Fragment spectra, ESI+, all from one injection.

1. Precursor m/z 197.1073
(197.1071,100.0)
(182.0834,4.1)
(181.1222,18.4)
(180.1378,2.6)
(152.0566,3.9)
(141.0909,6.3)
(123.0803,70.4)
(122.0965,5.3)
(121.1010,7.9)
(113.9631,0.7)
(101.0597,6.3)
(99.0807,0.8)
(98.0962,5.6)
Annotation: By mass alone: 121.1010 C9H13+. Formula: undetermined. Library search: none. RT 199 s.

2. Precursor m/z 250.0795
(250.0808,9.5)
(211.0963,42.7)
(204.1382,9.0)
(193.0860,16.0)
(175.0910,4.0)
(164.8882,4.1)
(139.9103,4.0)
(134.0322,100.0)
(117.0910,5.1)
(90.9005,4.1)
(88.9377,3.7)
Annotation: [M+Na]+ of C9H13N3O4; best candidate, uncertain: Deoxycytidine, N=c1ccn(C2CC(O)C(CO)O2)c(O)n1. Confidence 0.61. RT 200 s.
Annotated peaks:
  250.0808: C9H13N3NaO4+ precursor
  134.0322: C4H5N3NaO+
  117.0910: C6H13O2+
Candidates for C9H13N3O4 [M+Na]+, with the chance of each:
  61% Deoxycytidine, N=c1ccn(C2CC(O)C(CO)O2)c(O)n1
  4% CC1OC(n2ccc(N)nc2=O)C(O)C1O
  35% other

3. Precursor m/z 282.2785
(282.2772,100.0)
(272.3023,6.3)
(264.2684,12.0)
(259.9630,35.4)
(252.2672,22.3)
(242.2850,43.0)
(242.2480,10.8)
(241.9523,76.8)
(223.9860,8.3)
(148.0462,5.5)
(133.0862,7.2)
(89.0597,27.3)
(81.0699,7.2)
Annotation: Losses from the precursor: H2O to 264.2684, CH2O to 252.2672. By mass alone: 81.0699 C6H9+. Formula: undetermined. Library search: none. RT 201 s.

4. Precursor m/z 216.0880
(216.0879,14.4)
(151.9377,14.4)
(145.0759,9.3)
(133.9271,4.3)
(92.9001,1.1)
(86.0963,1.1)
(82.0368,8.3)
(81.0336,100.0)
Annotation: Likely kinetin, c1coc(CNc2[nH]cnc3ncnc2-3)c1 or a close isomer (C10H9N5O, [M+H]+). Likely class: Imidazopyrimidines. Confidence 0.80. RT 202 s.
Annotated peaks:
  216.0879: C10H10N5O+ precursor
  145.0759: C9H9N2+ (loss of CHN3O)
  81.0336: C5H5O+
Candidates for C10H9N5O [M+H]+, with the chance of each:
  37% kinetin, c1coc(CNc2[nH]cnc3ncnc2-3)c1
  4% N-(furan-2-ylmethyl)-1H-pyrazolo[5,4-d]pyrimidin-4-amine, c1coc(CN=c2ncnc3[nH][nH]cc2-3)c1
  4% 3-(furan-2-ylmethyl)-7H-purin-6-imine, N=c1ncn(Cc2ccco2)c2nc[nH]c12
  55% other

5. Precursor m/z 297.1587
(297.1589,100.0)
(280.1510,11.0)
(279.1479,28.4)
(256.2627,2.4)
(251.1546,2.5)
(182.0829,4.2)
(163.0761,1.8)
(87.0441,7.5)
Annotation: Best ion formula, uncertain: C18H21N2O2+. RT 203 s.

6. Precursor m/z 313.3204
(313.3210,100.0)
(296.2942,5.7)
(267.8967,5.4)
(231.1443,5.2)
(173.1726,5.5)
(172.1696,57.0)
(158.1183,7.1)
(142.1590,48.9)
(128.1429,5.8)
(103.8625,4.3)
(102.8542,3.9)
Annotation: Candidate ion formulas, none certain: C19H41N2O+ 0.77. The first would be C19H40N2O as [M+H]+. If C19H41N2O+: main product ions: 296.2942 C19H38NO+, 172.1696 C10H22NO+, 142.1590 C9H20N+, 128.1429 C8H18N+. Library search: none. RT 203 s.

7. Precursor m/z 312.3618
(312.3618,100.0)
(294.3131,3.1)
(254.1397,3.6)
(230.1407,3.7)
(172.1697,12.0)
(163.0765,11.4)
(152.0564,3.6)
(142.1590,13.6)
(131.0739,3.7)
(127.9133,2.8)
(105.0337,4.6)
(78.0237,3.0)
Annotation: Best ion formula, uncertain: C21H46N+. This scan alone may not settle the call. RT 205 s.

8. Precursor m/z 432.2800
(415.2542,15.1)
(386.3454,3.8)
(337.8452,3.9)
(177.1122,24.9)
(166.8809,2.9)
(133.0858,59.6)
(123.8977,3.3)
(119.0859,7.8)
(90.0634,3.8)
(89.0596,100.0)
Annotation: Likely Nonaethylene glycol, OCCOCCOCCOCCOCCOCCOCCOCCOCCO (C18H38O10, [M+NH4]+). Confidence 0.86. RT 206 s.
Annotated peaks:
  415.2542: C18H39O10+ (loss of NH3)
  177.1122: C8H17O4+ from *CCOCCOCCOCCO
  133.0858: C6H13O3+ from *CCOCCOCCO
  119.0859: C9H11+
  89.0596: C4H9O2+ from *CCOCCO
Candidates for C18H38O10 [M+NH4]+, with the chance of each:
  86% Nonaethylene glycol, OCCOCCOCCOCCOCCOCCOCCOCCOCCO
  14% other

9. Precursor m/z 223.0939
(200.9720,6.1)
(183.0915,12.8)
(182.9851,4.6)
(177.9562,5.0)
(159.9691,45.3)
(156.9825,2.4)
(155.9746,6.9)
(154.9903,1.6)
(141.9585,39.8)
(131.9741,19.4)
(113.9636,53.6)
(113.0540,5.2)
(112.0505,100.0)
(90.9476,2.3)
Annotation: Ion formula C8H11N6O2+; adduct and structure open. Much of the strong signal is not assigned to this ion. RT 207 s.

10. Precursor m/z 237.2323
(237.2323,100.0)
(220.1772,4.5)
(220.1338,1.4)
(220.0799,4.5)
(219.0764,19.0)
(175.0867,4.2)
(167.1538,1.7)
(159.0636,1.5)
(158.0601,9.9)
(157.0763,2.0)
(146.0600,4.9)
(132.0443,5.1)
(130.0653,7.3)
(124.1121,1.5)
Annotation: By mass alone: 167.1538 C10H19N2+, 124.1121 C8H14N+. Formula: undetermined. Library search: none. RT 208 s.

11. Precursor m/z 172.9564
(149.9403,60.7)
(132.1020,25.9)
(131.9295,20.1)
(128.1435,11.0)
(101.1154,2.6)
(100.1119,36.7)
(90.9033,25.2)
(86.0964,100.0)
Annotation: Likely inorganic or metal-containing ion. Confidence 0.80. RT 210 s.

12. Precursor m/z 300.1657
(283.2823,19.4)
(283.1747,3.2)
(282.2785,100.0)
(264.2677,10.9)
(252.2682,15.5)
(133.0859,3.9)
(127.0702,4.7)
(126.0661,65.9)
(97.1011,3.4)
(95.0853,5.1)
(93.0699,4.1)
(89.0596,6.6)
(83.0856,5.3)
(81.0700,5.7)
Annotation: By mass alone: 126.0661 C5H8N3O+, 95.0853 C7H11+, 89.0596 C4H9O2+, 83.0856 C6H11+, 81.0700 C6H9+. Formula: undetermined. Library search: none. RT 210 s.

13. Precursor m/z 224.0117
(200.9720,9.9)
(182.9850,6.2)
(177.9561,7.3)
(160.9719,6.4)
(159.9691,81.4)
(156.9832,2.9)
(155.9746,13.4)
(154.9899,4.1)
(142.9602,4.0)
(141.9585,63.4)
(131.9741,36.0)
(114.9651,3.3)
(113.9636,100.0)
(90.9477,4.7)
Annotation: Likely inorganic or metal-containing ion. Confidence 0.80. RT 211 s.

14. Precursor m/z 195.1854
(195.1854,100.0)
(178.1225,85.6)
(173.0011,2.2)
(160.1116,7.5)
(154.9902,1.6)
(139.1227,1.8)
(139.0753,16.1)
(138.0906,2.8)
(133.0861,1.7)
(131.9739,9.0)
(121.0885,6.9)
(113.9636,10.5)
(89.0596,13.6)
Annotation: Formula: undetermined. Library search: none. RT 211 s.

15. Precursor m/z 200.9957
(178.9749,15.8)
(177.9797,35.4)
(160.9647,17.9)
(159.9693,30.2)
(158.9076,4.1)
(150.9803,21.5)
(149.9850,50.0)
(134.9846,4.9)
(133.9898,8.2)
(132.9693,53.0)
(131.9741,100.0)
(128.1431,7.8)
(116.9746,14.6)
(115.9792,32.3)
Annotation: Likely inorganic or metal-containing ion. Confidence 0.80. RT 211 s.

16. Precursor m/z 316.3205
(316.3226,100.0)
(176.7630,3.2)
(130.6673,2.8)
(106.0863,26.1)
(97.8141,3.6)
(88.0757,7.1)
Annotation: Ion formula C19H42NO2+; adduct and structure open. Confidence 1.00. RT 211 s.

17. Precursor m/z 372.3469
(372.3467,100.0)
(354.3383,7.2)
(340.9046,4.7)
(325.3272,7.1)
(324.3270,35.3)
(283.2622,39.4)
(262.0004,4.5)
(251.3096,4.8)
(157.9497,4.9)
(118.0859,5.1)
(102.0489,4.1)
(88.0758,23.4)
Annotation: Best ion formula, uncertain: C22H46NO3+. Confidence 0.81. RT 212 s.
Annotated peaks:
  372.3467: C22H46NO3+ precursor
  324.3270: C21H42NO+ (loss of CH4O2)
  283.2622: C18H35O2+ (loss of C4H11NO)
  118.0859: C5H12NO2+
  88.0758: C4H10NO+
Candidates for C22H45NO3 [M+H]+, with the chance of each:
  53% N,N-bis(2-hydroxyethyl)octadec-9-en-1-amine oxide, CCCCCCCCC=CCCCCCCCC[N+]([O-])(CCO)CCO
  47% other

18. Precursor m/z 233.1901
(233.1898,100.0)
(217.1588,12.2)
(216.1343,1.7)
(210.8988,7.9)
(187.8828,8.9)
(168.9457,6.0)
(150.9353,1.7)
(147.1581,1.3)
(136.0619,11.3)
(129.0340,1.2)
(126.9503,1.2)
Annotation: Best ion formula, uncertain: C16H25O+. This scan alone may not settle the call. RT 212 s.

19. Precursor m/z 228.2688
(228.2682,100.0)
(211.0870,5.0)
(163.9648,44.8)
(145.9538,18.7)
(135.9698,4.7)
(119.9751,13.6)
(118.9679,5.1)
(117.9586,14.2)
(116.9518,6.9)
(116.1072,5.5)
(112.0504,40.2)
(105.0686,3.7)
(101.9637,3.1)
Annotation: Best ion formula, uncertain: C15H34N+. This scan alone may not settle the call. RT 213 s.

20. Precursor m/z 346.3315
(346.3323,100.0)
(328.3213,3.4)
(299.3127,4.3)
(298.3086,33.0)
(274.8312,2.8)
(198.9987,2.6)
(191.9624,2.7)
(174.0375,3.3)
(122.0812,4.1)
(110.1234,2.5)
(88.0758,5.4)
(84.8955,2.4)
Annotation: Losses from the precursor: H2O to 328.3213. By mass alone: 122.0812 C4H12NO3+, 88.0758 C4H10NO+. Formula: undetermined. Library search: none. RT 214 s.

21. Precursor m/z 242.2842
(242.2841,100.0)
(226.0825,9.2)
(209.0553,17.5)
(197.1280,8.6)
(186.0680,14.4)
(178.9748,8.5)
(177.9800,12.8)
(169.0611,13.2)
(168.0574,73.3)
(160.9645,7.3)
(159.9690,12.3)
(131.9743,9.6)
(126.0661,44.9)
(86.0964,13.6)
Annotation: Ion formula C16H36N+; adduct and structure open. This scan alone may not settle the call. Much of the strong signal is not assigned to this ion. RT 215 s.

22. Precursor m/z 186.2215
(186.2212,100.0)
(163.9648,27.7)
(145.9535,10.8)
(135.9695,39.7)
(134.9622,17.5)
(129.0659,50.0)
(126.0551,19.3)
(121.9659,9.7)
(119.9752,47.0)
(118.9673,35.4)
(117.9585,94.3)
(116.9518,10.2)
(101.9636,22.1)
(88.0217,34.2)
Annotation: Best ion formula, uncertain: C12H28N+. This scan alone may not settle the call. Much of the strong signal is not assigned to this ion. RT 216 s.

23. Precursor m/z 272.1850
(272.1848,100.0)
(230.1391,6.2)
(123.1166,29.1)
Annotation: Best ion formula, uncertain: C14H26NO4+. This scan alone may not settle the call. Confidence 0.69. RT 217 s.
Annotated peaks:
  272.1848: C14H26NO4+ precursor
  230.1391: C11H20NO4+ (loss of C3H6)
  123.1166: C9H15+

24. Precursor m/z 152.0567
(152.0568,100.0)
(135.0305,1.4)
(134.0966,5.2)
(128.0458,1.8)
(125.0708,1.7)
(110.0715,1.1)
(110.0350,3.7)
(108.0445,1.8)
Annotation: Ion formula C5H6N5O+; adduct and structure open. RT 217 s.

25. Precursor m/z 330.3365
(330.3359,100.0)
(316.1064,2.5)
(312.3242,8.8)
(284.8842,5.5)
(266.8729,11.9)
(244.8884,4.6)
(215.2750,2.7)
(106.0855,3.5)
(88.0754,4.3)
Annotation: Ion formula C20H44NO2+; adduct and structure open. This scan alone may not settle the call. RT 218 s.

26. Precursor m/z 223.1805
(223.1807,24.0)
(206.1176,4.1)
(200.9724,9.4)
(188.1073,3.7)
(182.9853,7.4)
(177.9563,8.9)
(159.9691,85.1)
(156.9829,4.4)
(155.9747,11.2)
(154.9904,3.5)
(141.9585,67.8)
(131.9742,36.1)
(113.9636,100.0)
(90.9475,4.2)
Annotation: Likely inorganic or metal-containing ion. Confidence 0.80. RT 219 s.

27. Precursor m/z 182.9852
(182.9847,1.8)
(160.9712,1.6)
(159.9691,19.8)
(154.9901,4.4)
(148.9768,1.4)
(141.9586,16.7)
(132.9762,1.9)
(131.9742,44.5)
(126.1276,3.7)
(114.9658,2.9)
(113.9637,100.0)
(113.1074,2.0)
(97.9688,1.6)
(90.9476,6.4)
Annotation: Likely inorganic or metal-containing ion. Confidence 0.80. RT 219 s.

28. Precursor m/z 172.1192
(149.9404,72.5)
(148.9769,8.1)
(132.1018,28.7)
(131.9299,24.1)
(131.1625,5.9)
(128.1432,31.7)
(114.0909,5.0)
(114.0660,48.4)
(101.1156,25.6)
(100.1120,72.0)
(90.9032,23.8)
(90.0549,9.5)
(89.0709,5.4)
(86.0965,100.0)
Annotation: By mass alone: 132.1018 C6H14NO2+, 114.0909 C6H12NO+, 114.0660 C4H8N3O+, 100.1120 C6H14N+, 89.0709 C3H9N2O+. Formula: undetermined. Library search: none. RT 220 s.

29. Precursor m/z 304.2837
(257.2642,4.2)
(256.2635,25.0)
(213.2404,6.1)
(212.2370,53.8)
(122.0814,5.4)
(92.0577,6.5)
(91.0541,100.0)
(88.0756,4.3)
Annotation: Best ion formula, uncertain: C17H38NO3+. This scan alone may not settle the call. Confidence 0.65. RT 221 s.
Annotated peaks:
  256.2635: C16H34NO+ (loss of CH4O2)
  212.2370: C14H30N+ (loss of C3H8O3)
  122.0814: C4H12NO3+
  91.0541: C7H7+
  88.0756: C4H10NO+

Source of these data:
Species: Homo sapiens
MS platform: Q Exactive
Material: sputum
Clinical group: cystic fibrosis
Method: HILIC positive DDA Q Exactive
Extract: methanol, then water/methanol 4:1
Treatment: tobramycin
Data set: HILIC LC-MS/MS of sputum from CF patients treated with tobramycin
